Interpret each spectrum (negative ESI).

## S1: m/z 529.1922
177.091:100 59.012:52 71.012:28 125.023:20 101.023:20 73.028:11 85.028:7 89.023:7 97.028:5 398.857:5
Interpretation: Ion formula probably C24H33O13-.

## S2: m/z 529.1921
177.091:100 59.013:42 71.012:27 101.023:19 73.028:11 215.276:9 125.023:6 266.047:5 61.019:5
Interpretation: Ion formula probably C24H33O13-. This scan alone may not settle the call.

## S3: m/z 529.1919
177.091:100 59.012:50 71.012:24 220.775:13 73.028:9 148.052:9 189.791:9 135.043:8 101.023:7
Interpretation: Ion formula probably C24H33O13-.

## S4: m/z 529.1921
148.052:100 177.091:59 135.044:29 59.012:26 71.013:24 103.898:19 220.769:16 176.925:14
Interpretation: Ion formula probably C24H33O13-. This scan alone may not settle the call.

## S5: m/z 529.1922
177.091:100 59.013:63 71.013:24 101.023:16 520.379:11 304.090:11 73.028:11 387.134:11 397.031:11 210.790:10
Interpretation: Ion formula probably C24H33O13-. This scan alone may not settle the call.

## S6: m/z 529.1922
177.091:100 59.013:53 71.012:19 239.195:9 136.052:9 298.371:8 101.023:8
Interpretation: Ion formula probably C24H33O13-. This scan alone may not settle the call.

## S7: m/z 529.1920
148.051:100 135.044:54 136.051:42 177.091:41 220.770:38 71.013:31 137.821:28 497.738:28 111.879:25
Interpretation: Ion formula probably C24H33O13-. This scan alone may not settle the call. Much of the strong signal is not assigned to this ion.

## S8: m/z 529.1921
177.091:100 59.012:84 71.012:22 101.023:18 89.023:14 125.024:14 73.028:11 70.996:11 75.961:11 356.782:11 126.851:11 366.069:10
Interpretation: Ion formula probably C24H33O13-.
